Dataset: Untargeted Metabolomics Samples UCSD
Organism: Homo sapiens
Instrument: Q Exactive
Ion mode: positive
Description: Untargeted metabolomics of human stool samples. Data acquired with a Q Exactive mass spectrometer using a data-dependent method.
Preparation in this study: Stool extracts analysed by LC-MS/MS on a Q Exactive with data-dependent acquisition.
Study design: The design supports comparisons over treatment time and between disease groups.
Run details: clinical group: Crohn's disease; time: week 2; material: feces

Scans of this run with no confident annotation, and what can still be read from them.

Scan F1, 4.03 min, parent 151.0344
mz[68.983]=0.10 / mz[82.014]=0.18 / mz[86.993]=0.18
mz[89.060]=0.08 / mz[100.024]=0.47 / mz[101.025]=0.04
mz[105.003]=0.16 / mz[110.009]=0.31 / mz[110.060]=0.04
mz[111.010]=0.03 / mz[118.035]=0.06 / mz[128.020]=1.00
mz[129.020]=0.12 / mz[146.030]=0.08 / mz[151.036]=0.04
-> Likely magnesium adduct ion: MgC5H7N2O2+.

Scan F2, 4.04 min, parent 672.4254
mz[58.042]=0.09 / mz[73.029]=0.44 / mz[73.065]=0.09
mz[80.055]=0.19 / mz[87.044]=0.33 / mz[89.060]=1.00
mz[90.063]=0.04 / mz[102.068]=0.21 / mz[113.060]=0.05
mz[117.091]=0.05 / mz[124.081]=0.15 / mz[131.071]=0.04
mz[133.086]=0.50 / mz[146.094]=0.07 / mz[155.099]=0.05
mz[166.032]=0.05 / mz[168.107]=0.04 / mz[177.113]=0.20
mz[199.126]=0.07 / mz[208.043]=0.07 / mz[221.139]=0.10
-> Small ions: 133.086 C6H13O3+, 89.060 C4H9O2+, 87.044 C4H7O2+, 73.065 C4H9O+, 73.029 C3H5O2+.

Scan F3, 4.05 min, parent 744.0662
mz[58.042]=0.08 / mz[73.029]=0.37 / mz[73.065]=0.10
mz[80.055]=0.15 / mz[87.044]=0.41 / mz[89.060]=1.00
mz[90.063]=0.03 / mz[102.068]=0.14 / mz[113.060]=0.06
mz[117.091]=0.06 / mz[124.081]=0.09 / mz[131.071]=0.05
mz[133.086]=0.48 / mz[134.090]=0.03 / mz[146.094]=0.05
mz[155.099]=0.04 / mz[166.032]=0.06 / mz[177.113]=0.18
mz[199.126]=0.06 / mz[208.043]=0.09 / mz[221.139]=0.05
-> Small ions: 133.086 C6H13O3+, 117.091 C6H13O2+, 113.060 C6H9O2+, 89.060 C4H9O2+, 87.044 C4H7O2+, 73.065 C4H9O+, 73.029 C3H5O2+.

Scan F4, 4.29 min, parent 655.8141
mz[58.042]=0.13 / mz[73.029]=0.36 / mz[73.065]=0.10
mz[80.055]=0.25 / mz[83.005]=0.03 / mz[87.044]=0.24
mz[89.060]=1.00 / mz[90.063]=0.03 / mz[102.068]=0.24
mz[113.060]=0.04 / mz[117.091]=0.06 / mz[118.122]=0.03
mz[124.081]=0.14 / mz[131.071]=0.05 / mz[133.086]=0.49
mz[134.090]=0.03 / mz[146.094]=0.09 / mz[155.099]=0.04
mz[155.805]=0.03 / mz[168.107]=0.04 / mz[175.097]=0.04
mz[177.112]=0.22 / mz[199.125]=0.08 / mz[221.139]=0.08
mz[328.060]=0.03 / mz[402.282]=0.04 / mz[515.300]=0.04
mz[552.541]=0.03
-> Small ions: 133.086 C6H13O3+, 117.091 C6H13O2+, 89.060 C4H9O2+, 87.044 C4H7O2+, 73.065 C4H9O+, 73.029 C3H5O2+.

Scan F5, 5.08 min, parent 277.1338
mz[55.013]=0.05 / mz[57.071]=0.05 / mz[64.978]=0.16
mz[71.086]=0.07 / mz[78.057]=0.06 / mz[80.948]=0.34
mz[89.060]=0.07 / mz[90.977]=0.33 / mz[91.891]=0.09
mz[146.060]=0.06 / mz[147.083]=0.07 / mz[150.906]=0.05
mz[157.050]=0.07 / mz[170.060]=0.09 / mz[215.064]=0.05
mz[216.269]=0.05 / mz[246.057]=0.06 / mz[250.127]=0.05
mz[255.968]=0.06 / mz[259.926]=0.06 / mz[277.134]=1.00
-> Small ions: 71.086 C5H11+.

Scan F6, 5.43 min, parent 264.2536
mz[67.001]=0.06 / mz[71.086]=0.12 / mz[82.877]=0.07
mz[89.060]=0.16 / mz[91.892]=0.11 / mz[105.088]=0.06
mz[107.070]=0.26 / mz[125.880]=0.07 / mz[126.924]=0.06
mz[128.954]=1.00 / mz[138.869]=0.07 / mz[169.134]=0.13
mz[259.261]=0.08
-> Ion formula C14H34NO3+; adduct and structure open. A better scan would help confirm this. Some main peaks are unassigned, so the spectrum may be mixed.

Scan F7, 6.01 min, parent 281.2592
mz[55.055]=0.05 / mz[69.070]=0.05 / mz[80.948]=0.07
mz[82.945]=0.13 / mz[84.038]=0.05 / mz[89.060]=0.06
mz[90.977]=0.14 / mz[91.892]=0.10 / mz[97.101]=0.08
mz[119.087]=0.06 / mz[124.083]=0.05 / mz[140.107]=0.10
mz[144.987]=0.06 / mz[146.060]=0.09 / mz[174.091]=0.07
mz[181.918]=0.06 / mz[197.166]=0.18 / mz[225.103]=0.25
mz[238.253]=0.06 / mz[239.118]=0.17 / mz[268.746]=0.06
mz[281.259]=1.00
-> Precursor loses HNCO to 238.253. Tentative composition C17H33N2O+. A better scan would help confirm this.

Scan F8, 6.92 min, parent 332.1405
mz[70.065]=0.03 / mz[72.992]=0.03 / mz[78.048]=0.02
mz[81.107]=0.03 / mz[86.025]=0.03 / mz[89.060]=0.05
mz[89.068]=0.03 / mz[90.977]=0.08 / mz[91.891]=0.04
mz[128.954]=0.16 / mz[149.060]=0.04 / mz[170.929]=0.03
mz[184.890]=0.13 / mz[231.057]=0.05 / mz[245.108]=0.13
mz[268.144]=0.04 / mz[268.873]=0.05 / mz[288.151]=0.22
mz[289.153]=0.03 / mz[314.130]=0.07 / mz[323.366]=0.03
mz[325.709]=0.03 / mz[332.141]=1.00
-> Precursor loses H2O to 314.130, CO2 to 288.151. C17H19FN3O3+; most likely C17H18FN3O3 as [M+H]+. No structure assigned.

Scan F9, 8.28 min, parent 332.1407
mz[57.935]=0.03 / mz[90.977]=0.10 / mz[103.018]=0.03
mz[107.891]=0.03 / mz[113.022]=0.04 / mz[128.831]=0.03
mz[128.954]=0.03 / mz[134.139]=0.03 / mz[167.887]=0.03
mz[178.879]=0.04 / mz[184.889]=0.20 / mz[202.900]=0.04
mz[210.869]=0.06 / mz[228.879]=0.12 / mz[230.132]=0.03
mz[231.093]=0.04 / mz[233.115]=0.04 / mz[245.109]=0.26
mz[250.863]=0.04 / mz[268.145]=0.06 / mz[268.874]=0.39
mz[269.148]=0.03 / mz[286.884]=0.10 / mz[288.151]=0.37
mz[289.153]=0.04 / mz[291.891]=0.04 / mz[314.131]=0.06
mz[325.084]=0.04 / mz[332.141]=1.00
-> Precursor loses H2O to 314.131, CO2 to 288.151. C17H19FN3O3+; most likely C17H18FN3O3 as [M+H]+. No structure assigned.
